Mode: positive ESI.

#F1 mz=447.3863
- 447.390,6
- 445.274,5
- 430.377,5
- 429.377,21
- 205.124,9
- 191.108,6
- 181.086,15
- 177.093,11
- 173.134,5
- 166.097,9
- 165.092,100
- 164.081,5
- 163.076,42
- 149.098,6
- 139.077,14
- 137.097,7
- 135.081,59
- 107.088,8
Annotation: Precursor loses H2O to 429.377. Fragments with one fitting formula: 173.134 C13H17+, 165.092 C10H13O2+, 137.097 C9H13O+, 135.081 C9H11O+. Tentative formulas, best first: C26H55O3S+ (54% of fragment height). Retention 11.0 min.

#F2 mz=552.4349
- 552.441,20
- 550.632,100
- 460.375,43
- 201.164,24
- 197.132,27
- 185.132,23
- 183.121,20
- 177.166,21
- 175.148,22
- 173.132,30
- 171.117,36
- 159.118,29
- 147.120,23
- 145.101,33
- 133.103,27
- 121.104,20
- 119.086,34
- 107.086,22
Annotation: Fragments with one fitting formula: 171.117 C13H15+, 159.118 C12H15+, 119.086 C9H11+, 107.086 C8H11+. Retention 11.2 min.

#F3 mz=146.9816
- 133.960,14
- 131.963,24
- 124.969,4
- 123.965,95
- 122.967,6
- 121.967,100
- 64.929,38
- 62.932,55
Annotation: Reads as inorganic or metal-containing ion. Estimated probability 0.80. Retention 11.4 min.

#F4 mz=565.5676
- 565.563,7 = C36H73N2O2+ precursor
- 328.344,4
- 327.338,35 = C20H43N2O+
- 311.316,26
- 310.312,91 = C20H40NO+
- 309.327,16 = C20H41N2+
- 299.307,27 = C18H39N2O+
- 283.286,20
- 282.280,100 = C18H36NO+
- 281.295,11 = C18H37N2+
Annotation: [M+H]+ of C36H72N2O2; a weak lead is N-[2-(hexadecanoylamino)ethyl]octadecanamide, CCCCCCCCCCCCCCCCCC(=O)NCCNC(=O)CCCCCCCCCCCCCCC or something close to it. Estimated probability 0.64. Retention 13.1 min.
Candidates for C36H72N2O2 [M+H]+, with the chance of each: N-[2-(hexadecanoylamino)ethyl]octadecanamide, CCCCCCCCCCCCCCCCCC(=O)NCCNC(=O)CCCCCCCCCCCCCCC, p=0.64; none of these, p=0.36

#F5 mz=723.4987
- 723.495,71 = C41H72O8P+ precursor
- 721.496,15
- 623.505,12 = C41H67O4+ (loss of H5O4P)
- 615.501,9 = C39H67O5+
- 602.529,23 = C39H70O4+•
- 601.521,69 = C39H69O4+
- 600.507,15
- 599.514,24
- 598.491,36
- 597.486,63
- 576.507,18
- 575.507,24 = C37H67O4+
- 552.510,17
- 551.506,44 = C35H67O4+
- 467.256,16 = C25H40O6P+
- 263.246,12
- 167.009,11
- 148.997,100
Annotation: Likely formula C41H71O8P ([M+H]+, ion C41H72O8P+). This scan alone may not settle the call. Estimated probability 0.76. Retention 10.7 min.
Candidates for C41H71O8P [M+H]+, with the chance of each: CCC=CCC=CCC=CCCCCCCCC(=O)OC(COC(=O)CCCCCCCC=CCC=CCCCCC)COP(=O)(O)OCC, p=0.30; none of these, p=0.70

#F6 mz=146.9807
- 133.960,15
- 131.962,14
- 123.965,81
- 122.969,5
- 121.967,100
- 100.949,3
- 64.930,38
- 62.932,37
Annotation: Reads as inorganic or metal-containing ion. Estimated probability 0.80. Retention 13.2 min.

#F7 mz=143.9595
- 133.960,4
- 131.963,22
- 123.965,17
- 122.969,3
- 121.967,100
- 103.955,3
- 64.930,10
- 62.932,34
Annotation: Reads as inorganic or metal-containing ion. Estimated probability 0.80. Retention 12.8 min.

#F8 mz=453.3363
- 453.334,13 = C28H46NaO3+ precursor
- 205.047,6
- 188.042,12
- 187.038,100 = C9H8NaO3+
Annotation: Tentative composition C28H46NaO3+. Estimated probability 0.58. Retention 10.7 min.
Candidates for C28H46O3 [M+Na]+, with the chance of each: Cc1c(O)cc2c(c1C=O)OC(C)(CCCC(C)CCCC(C)CCCC(C)C)CC2, p=0.11; Cc1cc(O)c(C=O)c2c1OC(C)(CCCC(C)CCCC(C)CCCC(C)C)CC2, p=0.10; CC(=O)c1c(O)ccc2c1OC(C)(CCCC(C)CCCC(C)CCCC(C)C)CC2, p=0.06; CC(=O)c1cc2c(cc1O)OC(C)(CCCC(C)CCCC(C)CCCC(C)C)CC2, p=0.04; none of these, p=0.69

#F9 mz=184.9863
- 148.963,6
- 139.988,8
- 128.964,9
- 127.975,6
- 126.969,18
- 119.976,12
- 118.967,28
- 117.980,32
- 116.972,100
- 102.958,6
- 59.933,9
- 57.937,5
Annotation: Reads as inorganic or metal-containing ion. Estimated probability 0.80. Retention 12.8 min.

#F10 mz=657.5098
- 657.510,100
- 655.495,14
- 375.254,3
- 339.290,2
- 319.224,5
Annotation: Ion formula C39H70NaO6+; adduct and structure open. Retention 10.8 min.

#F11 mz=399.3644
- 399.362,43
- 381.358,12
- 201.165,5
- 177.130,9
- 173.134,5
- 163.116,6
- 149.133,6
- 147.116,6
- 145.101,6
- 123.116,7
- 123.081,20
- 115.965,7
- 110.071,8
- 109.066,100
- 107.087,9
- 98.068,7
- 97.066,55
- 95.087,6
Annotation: Tentative composition C28H47O+. The call may need more than this one scan. Retention 11.1 min.

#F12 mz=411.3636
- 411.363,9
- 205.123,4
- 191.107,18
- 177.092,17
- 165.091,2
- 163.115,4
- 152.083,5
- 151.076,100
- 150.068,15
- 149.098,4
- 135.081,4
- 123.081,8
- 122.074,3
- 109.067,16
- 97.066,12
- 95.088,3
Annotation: Fragments with one fitting formula: 151.076 C9H11O2+, 123.081 C8H11O+. Retention 10.8 min.

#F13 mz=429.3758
- 429.376,11 = C29H49O2+ precursor
- 233.156,3
- 219.139,6 = C14H19O2+
- 205.124,15 = C13H17O2+
- 191.108,13 = C12H15O2+
- 187.112,3
- 177.128,3
- 177.092,17 = C11H13O2+
- 175.112,3
- 166.096,9
- 165.092,100 = C10H13O2+
- 164.085,15
- 163.112,9 = C11H15O+
- 149.097,9 = C10H13O+
- 139.075,3
- 137.096,6 = C9H13O+
- 136.089,3
- 135.081,4
Annotation: Likely formula C29H48O2 ([M+H]+, ion C29H49O2+). Likely class: Prenol lipids. Estimated probability 0.74. Retention 11.1 min.
Candidates for C29H48O2 [M+H]+, with the chance of each: C=C(C)CCCC(C)CCCC(C)CCCC1(C)CCc2c(C)c(O)c(C)c(C)c2O1, p=0.30; C=C(C)C(CCC(C)CCCC(C)C)CCC1(C)CCc2c(C)c(O)c(C)c(C)c2O1, p=0.03; none of these, p=0.67

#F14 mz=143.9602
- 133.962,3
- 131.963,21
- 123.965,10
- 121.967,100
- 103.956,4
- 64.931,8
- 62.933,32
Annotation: Reads as inorganic or metal-containing ion. Estimated probability 0.80. Retention 11.8 min.

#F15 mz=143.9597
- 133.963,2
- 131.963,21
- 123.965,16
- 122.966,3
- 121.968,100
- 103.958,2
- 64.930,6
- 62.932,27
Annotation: Reads as inorganic or metal-containing ion. Estimated probability 0.80. Retention 12.3 min.

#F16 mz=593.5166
- 576.507,11
- 575.504,26 = C37H67O4+ (loss of H2O)
- 339.278,4
- 338.278,20
- 337.275,77 = C21H37O3+
- 314.278,21
- 313.275,100 = C19H37O3+
- 264.245,3
- 263.237,12 = C18H31O+
- 257.250,4
- 245.228,7 = C18H29+
- 239.237,6 = C16H31O+
- 149.132,3
- 137.134,4 = C10H17+
- 123.119,6
- 109.102,7 = C8H13+
- 95.088,6
- 81.070,5 = C6H9+
Annotation: Tentative composition C37H69O5+. Retention 10.6 min.

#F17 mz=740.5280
- 676.456,7
- 675.465,5
- 674.441,12
- 601.517,11
- 600.508,42 = C32H66N5O5+
- 599.508,100
- 397.393,9
- 337.277,7
- 306.283,8
- 263.241,22
- 245.229,6
- 175.152,5
- 161.135,5
- 135.119,8
- 93.074,5
Annotation: Tentative composition C37H70N7O8+. The call may need more than this one scan. Estimated probability 0.59. Retention 11.6 min.
Candidates for C37H69N7O8 [M+H]+, with the chance of each: Hypocrin NPDG A, CCCCCCCC(=O)NC(C)(C)C(=O)NCC(=O)NC(C(=O)NC(C)(C)C(=O)NCC(=O)NC(C(=O)NC(CO)CC(C)C)C(C)CC)C(C)C, p=0.18; none of these, p=0.82

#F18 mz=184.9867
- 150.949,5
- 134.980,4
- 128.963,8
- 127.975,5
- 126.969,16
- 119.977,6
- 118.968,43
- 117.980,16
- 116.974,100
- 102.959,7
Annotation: Reads as inorganic or metal-containing ion. Estimated probability 0.80. Retention 12.4 min.

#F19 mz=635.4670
- 635.467,100 = C39H64NaO5+ precursor
- 615.505,8
- 357.245,4 = C23H33O3+
- 351.253,3 = C21H35O4+
- 340.295,3
- 339.291,5 = C21H39O3+
- 337.266,4
- 336.264,6
- 335.259,11 = C21H35O3+
- 301.215,4 = C18H30NaO2+
- 277.217,9 = C18H29O2+
- 161.134,3
Annotation: Tentative composition C39H64NaO5+. Retention 10.9 min.

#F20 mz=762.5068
- 762.506,49 = C41H74NNaO8P+ precursor
- 760.590,10
- 759.524,12
- 759.469,11
- 720.462,20 = C38H68NNaO8P+ (loss of C3H6)
- 719.453,27 = C38H67NNaO8P+•
- 624.496,13
- 623.502,26
- 622.491,24
- 621.485,45 = C39H66NaO4+
- 599.506,28 = C39H67O4+
- 578.532,8 = C40H68NO+
- 577.521,31
- 575.504,8
- 367.198,8
- 184.073,100
- 164.010,49 = C2H8NNaO4P+
- 120.966,9
Annotation: Ion formula C41H74NNaO8P+; adduct and structure open. This scan alone may not settle the call. Estimated probability 0.91. Retention 13.1 min.

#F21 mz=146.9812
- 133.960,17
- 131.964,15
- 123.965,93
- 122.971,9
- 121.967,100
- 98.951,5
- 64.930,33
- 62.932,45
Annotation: Reads as inorganic or metal-containing ion. Estimated probability 0.80. Retention 12.5 min.

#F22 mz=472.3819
- 472.384,4 = C30H50NO3+ precursor
- 431.358,3
- 236.156,3
- 235.155,13
- 234.149,100 = C14H20NO2+
- 219.126,7
- 218.119,16 = C13H16NO2+
- 217.141,19
- 216.139,86 = C14H18NO+
- 216.094,3
- 207.104,4
- 190.090,5
- 189.118,9
- 188.108,48 = C12H14NO+
- 172.117,16
- 167.074,4
- 151.074,3
- 116.055,8
Annotation: Tentative composition C30H50NO3+. Estimated probability 0.70. Retention 10.7 min.

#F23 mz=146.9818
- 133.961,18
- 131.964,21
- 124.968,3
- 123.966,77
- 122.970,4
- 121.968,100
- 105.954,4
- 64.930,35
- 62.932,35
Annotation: Reads as inorganic or metal-containing ion. Estimated probability 0.80. Retention 12.0 min.

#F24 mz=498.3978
- 498.396,4 = C32H52NO3+ precursor
- 495.572,3
- 482.367,2
- 235.153,17
- 234.149,87 = C14H20NO2+
- 219.124,8
- 218.119,17 = C13H16NO2+
- 217.141,14
- 216.140,100 = C14H18NO+
- 190.088,3
- 189.127,7
- 188.108,45 = C12H14NO+
- 187.098,3
- 173.095,4
Annotation: Tentative composition C32H52NO3+. Estimated probability 0.59. Retention 10.8 min.

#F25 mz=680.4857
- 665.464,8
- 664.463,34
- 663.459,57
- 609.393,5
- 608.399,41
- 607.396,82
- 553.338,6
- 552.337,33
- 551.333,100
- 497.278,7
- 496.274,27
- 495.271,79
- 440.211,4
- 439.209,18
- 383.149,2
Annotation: Precursor loses NH3 to 663.459. Retention 11.8 min.

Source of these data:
Source given for the study: food metagenome
Instrument: maXis
Material: food
Method: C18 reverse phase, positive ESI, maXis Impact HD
Extract: ethanol-water
Data set: GFOP - Food - Plate1-26;28
Tags: Food, Global FoodOmics, GFOP, Beverage
